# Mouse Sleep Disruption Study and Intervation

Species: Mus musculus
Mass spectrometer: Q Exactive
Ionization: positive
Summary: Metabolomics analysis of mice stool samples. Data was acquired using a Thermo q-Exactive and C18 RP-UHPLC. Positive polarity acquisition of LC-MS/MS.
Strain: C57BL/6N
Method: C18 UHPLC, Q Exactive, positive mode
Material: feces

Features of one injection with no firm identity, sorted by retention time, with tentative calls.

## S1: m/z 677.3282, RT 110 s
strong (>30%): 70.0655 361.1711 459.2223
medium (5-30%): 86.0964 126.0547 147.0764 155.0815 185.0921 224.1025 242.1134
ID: Small ions: 147.0764 C5H11N2O3+, 86.0964 C5H12N+, 70.0655 C4H8N+.

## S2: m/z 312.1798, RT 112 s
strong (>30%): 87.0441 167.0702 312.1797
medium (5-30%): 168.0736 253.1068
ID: C16H26NO5+; most likely C16H26NO5 as [M]+. No structure assigned. Confidence 0.75.
Fragment ions: 87.0441 C4H7O2+; 167.0702 C9H11O3+; 253.1068 C13H17O5+ (C3H9N lost); 312.1797 C16H26NO5+ precursor

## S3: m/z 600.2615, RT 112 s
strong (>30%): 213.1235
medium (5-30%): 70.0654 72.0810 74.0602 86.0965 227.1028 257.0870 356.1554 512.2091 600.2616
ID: Tentative composition C24H38N7O11+. The call may need more than this one scan. Confidence 0.55.
Fragment ions: 70.0654 C4H8N+; 72.0810 C4H10N+; 74.0602 C3H8NO+; 86.0965 C5H12N+; 213.1235 C10H17N2O3+; 512.2091 C20H30N7O9+ (C4H8O2 lost); 600.2616 C24H38N7O11+ precursor

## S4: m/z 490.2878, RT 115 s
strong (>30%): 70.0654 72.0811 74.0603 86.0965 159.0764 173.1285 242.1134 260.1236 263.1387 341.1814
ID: Small ions: 159.0764 C6H11N2O3+, 86.0965 C5H12N+, 74.0603 C3H8NO+, 72.0811 C4H10N+, 70.0654 C4H8N+. Tentative formulas, best first: C21H40N5O8+ (100% of fragment height).

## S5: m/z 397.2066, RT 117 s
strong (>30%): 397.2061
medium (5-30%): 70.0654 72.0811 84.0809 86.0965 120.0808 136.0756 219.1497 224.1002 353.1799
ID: Tentative composition C16H30N4NaO6+. Confidence 0.62.
Fragment ions: 70.0654 C4H8N+; 72.0811 C4H10N+; 84.0809 C5H10N+; 86.0965 C5H12N+; 120.0808 C8H10N+; 136.0756 C8H10NO+; 219.1497 C13H19N2O+; 224.1002 C8H15N3NaO3+; 397.2061 C16H30N4NaO6+ precursor

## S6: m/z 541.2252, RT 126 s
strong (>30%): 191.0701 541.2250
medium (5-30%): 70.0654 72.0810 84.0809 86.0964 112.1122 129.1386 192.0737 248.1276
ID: Small ions: 129.1386 C7H17N2+, 112.1122 C7H14N+, 86.0964 C5H12N+, 84.0809 C5H10N+, 72.0810 C4H10N+, 70.0654 C4H8N+.

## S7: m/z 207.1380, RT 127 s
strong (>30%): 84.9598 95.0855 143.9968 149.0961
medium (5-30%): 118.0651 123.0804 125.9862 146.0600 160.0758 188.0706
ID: Composition C13H19O2+; not identified further. This scan alone may not settle the call. Some main peaks are unassigned, so the spectrum may be mixed.

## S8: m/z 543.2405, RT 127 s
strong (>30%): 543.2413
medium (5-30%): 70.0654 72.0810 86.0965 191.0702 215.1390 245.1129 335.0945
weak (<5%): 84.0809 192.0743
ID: Small ions: 86.0965 C5H12N+, 84.0809 C5H10N+, 72.0810 C4H10N+, 70.0654 C4H8N+.
